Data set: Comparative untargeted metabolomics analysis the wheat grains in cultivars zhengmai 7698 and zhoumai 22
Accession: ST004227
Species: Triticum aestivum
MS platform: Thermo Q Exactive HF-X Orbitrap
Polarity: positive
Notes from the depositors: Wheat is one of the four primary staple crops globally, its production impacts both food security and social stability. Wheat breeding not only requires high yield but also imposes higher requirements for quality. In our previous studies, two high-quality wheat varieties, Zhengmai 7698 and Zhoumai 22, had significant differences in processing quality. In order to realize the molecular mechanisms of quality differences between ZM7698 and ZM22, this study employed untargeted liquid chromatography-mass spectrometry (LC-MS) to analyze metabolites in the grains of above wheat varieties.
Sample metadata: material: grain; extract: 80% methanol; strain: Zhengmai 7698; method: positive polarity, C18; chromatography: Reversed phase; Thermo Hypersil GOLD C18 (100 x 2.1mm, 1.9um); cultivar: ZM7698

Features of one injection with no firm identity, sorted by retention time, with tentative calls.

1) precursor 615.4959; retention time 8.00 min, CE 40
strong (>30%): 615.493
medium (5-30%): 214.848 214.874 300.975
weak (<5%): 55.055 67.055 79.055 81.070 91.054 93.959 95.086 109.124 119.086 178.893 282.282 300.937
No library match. Formula: undetermined. Fragments with one fitting formula: 119.086 C9H11+, 95.086 C7H11+, 91.054 C7H7+, 81.070 C6H9+, 67.055 C5H7+, 55.055 C4H7+. Often a marker: 91.054 (benzyl or tropylium); isomers are possible.

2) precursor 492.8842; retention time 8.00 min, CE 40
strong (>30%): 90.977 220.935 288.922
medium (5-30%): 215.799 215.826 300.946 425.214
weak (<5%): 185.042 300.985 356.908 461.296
Reads as inorganic or metal-containing ion. (p = 0.80) The spectrum may be mixed.

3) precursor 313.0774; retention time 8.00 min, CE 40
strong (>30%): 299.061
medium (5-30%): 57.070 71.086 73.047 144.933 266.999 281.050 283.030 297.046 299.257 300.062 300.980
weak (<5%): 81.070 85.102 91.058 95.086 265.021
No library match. Formula: undetermined. Fragments with one fitting formula: 71.086 C5H11+, 57.070 C4H9+. The spectrum may be mixed.

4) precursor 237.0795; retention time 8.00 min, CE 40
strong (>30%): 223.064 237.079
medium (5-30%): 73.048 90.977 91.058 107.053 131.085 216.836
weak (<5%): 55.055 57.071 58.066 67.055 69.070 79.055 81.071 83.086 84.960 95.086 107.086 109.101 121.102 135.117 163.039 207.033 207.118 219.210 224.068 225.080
Reads as siloxane background ion. (p = 0.95) The spectrum may be mixed.

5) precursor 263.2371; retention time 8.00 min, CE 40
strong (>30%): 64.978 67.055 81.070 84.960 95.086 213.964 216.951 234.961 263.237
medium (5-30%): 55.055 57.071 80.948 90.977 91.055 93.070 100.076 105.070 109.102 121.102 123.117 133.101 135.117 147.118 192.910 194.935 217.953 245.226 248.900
Composition C18H31O+; not identified further. The spectrum may be mixed.

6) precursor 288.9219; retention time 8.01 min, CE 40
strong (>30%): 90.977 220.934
Reads as inorganic or metal-containing ion. This scan alone may not settle the call. (p = 0.78)

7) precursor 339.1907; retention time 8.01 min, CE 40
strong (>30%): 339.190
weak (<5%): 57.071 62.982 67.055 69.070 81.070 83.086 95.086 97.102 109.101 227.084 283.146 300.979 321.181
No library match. Formula: undetermined. Losses from the precursor: H2O to 321.181. Fragments with one fitting formula: 109.101 C8H13+, 97.102 C7H13+, 95.086 C7H11+, 83.086 C6H11+, 81.070 C6H9+, 69.070 C5H9+, 67.055 C5H7+, 57.071 C4H9+.

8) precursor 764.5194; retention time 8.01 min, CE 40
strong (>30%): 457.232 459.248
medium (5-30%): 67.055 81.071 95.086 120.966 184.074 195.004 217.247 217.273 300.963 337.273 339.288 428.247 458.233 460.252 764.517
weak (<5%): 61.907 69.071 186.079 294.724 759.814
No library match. Formula: undetermined. Fragments with one fitting formula: 95.086 C7H11+, 81.071 C6H9+, 67.055 C5H7+.

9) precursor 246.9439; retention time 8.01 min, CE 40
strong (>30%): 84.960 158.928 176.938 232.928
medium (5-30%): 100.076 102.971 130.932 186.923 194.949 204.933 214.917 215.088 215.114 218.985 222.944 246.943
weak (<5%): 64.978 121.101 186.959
Reads as inorganic or metal-containing ion. (p = 0.80)

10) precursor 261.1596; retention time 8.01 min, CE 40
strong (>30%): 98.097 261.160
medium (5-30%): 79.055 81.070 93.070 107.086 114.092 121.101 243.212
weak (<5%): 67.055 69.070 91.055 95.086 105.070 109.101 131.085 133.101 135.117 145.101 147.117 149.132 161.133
C15H21N2O2+; most likely C15H20N2O2 as [M+H]+. No structure assigned. (p = 0.77) The spectrum may be mixed.
Peaks:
- 67.055: C5H7+ (loss of C10H14N2O2)
- 69.070: C5H9+ (loss of C10H12N2O2)
- 79.055: C6H7+ (loss of C9H14N2O2)
- 81.070: C6H9+ (loss of C9H12N2O2)
- 91.055: C7H7+ (loss of C8H14N2O2)
- 93.070: C7H9+ (loss of C8H12N2O2)
- 95.086: C7H11+ (loss of C8H10N2O2)
- 98.097: C6H12N+ (loss of C9H9NO2)
- 105.070: C8H9+ (loss of C7H12N2O2)
- 107.086: C8H11+ (loss of C7H10N2O2)
- 109.101: C8H13+ (loss of C7H8N2O2)
- 114.092: C6H12NO+ (loss of C9H9NO)
- 121.101: C9H13+ (loss of C6H8N2O2)
- 131.085: C10H11+ (loss of C5H10N2O2)
- 133.101: C10H13+ (loss of C5H8N2O2)
- 135.117: C10H15+ (loss of C5H6N2O2)
- 145.101: C11H13+ (loss of C4H8N2O2)
- 147.117: C11H15+ (loss of C4H6N2O2)
- 149.132: C11H17+ (loss of C4H4N2O2)
- 161.133: C12H17+ (loss of C3H4N2O2)
- 261.160: C15H21N2O2+ (precursor)

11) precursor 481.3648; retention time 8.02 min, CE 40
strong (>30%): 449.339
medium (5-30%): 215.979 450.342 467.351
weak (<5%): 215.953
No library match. Formula: undetermined. Losses from the precursor: CH4O to 449.339. The spectrum may be mixed.

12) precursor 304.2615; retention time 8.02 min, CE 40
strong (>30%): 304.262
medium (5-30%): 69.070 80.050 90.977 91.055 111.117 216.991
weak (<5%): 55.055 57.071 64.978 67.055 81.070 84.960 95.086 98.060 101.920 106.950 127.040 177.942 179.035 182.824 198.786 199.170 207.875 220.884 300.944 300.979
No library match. Formula: undetermined. Fragments with one fitting formula: 111.117 C8H15+, 95.086 C7H11+, 91.055 C7H7+, 81.070 C6H9+, 80.050 C5H6N+, 69.070 C5H9+, 67.055 C5H7+, 57.071 C4H9+, 55.055 C4H7+. Often a marker: 91.055 (benzyl or tropylium); isomers are possible.

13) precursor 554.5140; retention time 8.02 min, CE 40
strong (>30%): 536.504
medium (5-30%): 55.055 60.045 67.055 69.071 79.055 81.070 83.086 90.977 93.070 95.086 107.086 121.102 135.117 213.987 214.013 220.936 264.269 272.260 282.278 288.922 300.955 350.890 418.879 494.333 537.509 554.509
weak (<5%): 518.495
Probably Cer 34:1;O3, C34H67NO4, as [M+H]+. (p = 0.82) The spectrum may be mixed.
Peaks:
- 55.055: C4H7+
- 60.045: C2H6NO+
- 67.055: C5H7+
- 69.071: C5H9+
- 79.055: C6H7+
- 81.070: C6H9+
- 83.086: C6H11+
- 93.070: C7H9+
- 95.086: C7H11+
- 107.086: C8H11+
- 121.102: C9H13+
- 135.117: C10H15+
- 264.269: C18H34N+
- 272.260: C16H34NO2+
- 282.278: C18H36NO+
- 518.495: C34H64NO2+ (loss of 2 H2O)
- 536.504: C34H66NO3+ (loss of H2O)

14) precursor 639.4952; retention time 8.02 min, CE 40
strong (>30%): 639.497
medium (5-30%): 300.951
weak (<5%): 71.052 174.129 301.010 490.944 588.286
Ion formula probably C39H68NaO5+.

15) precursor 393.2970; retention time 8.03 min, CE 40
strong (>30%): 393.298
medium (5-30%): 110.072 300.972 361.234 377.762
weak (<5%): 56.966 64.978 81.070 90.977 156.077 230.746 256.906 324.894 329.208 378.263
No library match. Formula: undetermined. Fragments with one fitting formula: 156.077 C6H10N3O2+, 110.072 C5H8N3+, 81.070 C6H9+. Often a marker: 110.072 (histidine immonium); isomers are possible.

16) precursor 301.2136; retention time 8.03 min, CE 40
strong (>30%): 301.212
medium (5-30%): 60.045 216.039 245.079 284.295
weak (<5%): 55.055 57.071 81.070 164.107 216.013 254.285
Ion formula probably C18H30NaO2+. Another ion of the same compound would help confirm this. The spectrum may be mixed.

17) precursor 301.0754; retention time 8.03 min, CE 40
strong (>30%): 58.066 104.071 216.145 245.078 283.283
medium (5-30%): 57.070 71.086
Ion formula probably C18H15NaOP+. Another ion of the same compound would help confirm this. The spectrum may be mixed.

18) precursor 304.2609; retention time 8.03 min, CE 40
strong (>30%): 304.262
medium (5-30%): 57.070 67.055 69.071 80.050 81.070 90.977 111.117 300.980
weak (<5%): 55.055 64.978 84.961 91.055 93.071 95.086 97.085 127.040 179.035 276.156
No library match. Formula: undetermined. Fragments with one fitting formula: 111.117 C8H15+, 95.086 C7H11+, 93.071 C7H9+, 91.055 C7H7+, 81.070 C6H9+, 80.050 C5H6N+, 69.071 C5H9+, 67.055 C5H7+, 57.070 C4H9+, 55.055 C4H7+. Often a marker: 91.055 (benzyl or tropylium); isomers are possible.

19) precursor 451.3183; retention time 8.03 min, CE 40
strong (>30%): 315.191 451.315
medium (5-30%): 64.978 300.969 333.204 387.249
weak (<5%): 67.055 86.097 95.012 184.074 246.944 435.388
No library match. Formula: undetermined. Fragments with one fitting formula: 86.097 C5H12N+, 67.055 C5H7+.
